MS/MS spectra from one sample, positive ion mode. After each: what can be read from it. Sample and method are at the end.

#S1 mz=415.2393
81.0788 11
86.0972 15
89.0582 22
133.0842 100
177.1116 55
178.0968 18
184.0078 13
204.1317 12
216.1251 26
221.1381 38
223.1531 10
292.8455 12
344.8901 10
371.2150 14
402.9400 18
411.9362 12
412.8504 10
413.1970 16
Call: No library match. No confident formula. Low-mass fragments fit 89.0582 C4H9O2+, 86.0972 C5H12N+. Commonly read as 89.0582 (polyethylene glycol unit), 86.0972 (leucine or isoleucine immonium), though other structures fit. Elutes at 2.6 min.

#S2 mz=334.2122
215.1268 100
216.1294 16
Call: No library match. Ranked ion formulas (unconfirmed): C18H28N3O3+ (54% of fragment height). Elutes at 2.6 min.

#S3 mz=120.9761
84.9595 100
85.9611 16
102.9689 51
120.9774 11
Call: Reads as inorganic or metal-containing ion. Estimated probability 0.80. Elutes at 2.6 min.

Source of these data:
Organism or sample type: Homo sapiens
MS platform: maXis
Material: facial skin swab
Clinical group: healthy
Extract: ethanol-water 1:1
Method: C18 reverse phase, ESI positive, maXis
Project: Shiseido skin samples
Tags: skin, beauty products
Repository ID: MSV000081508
